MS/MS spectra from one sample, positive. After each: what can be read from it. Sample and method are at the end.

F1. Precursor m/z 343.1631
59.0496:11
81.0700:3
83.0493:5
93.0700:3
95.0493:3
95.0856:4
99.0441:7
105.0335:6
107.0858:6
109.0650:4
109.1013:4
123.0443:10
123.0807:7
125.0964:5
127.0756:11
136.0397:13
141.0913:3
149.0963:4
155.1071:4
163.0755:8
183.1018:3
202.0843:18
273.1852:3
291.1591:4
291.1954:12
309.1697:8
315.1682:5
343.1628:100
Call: Ion C17H24N2NaO4+, likely [M+Na]+ of C17H24N2O4; structure open. This ion alone may not settle the call. Estimated probability 0.85. It comes off at 202 s.
Peaks:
m/z 343.1628 C17H24N2NaO4+ precursor
m/z 315.1682 C16H24N2NaO3+
m/z 291.1591 C17H23O4+
m/z 202.0843 C10H13NNaO2+
m/z 183.1018 C10H15O3+
m/z 163.0755 C10H11O2+
m/z 155.1071 C9H15O2+
m/z 149.0963 C10H13O+
m/z 141.0913 C8H13O2+
m/z 136.0397 C7H6NO2+
m/z 127.0756 C7H11O2+
m/z 125.0964 C8H13O+
m/z 123.0807 C8H11O+
m/z 123.0443 C7H7O2+
m/z 109.1013 C8H13+
m/z 109.0650 C7H9O+
m/z 107.0858 C8H11+
m/z 105.0335 C7H5O+
m/z 99.0441 C5H7O2+
m/z 95.0856 C7H11+
m/z 95.0493 C6H7O+
m/z 93.0700 C7H9+
m/z 83.0493 C5H7O+
m/z 81.0700 C6H9+
m/z 59.0496 C3H7O+

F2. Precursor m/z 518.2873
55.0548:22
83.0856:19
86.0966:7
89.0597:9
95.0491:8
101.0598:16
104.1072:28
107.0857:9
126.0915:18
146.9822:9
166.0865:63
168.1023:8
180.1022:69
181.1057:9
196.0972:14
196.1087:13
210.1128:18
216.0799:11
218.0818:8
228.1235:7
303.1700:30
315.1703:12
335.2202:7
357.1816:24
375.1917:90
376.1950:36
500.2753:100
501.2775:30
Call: Precursor loses H2O to 500.2753. Tentative formulas, best first: C27H40N3O7+ (score 0.55, explains 86%). The first would be C27H39N3O7 as [M+H]+. Assuming C27H40N3O7+: assigned ions: 500.2753 C27H38N3O6+, 375.1917 C20H27N2O5+, 357.1816 C20H25N2O4+, 315.1703 C18H23N2O3+, 303.1700 C17H23N2O3+, 228.1235 C11H18NO4+, 218.0818 C12H12NO3+, 210.1128 C11H16NO3+, 196.1087 C9H14N3O2+, 196.0972 C10H14NO3+, 180.1022 C10H14NO2+, 168.1023 C9H14NO2+, 166.0865 C9H12NO2+, 126.0915 C7H12NO+, 107.0857 C8H11+, 104.1072 C5H14NO+, 101.0598 C5H9O2+, 95.0491 C6H7O+, 86.0966 C5H12N+, 83.0856 C6H11+, 55.0548 C4H7+. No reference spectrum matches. It comes off at 202 s.

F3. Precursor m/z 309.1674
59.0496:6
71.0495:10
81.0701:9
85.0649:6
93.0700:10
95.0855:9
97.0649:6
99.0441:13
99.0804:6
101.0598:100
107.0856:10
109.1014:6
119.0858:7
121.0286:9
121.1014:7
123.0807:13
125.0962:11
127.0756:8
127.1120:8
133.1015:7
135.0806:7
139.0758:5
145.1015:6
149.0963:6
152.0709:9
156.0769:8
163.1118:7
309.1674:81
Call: Best ion formula, uncertain: C15H26NaO5+. This spectrum alone may not be enough to confirm it. Estimated probability 0.59. It comes off at 203 s.
Peaks:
m/z 309.1674 C15H26NaO5+ precursor
m/z 163.1118 C11H15O+
m/z 149.0963 C10H13O+
m/z 145.1015 C11H13+
m/z 139.0758 C8H11O2+
m/z 135.0806 C9H11O+
m/z 133.1015 C10H13+
m/z 127.1120 C8H15O+
m/z 127.0756 C7H11O2+
m/z 125.0962 C8H13O+
m/z 123.0807 C8H11O+
m/z 121.1014 C9H13+
m/z 121.0286 C7H5O2+
m/z 119.0858 C9H11+
m/z 109.1014 C8H13+
m/z 107.0856 C8H11+
m/z 101.0598 C5H9O2+
m/z 99.0804 C6H11O+
m/z 99.0441 C5H7O2+
m/z 97.0649 C6H9O+
m/z 95.0855 C7H11+
m/z 93.0700 C7H9+
m/z 85.0649 C5H9O+
m/z 81.0701 C6H9+
m/z 71.0495 C4H7O+
m/z 59.0496 C3H7O+

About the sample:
Organism: Homo sapiens
Instrument: Q Exactive
Study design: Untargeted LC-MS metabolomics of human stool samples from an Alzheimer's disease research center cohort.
Material: stool
Project: U19 Stanford ADRC Samples
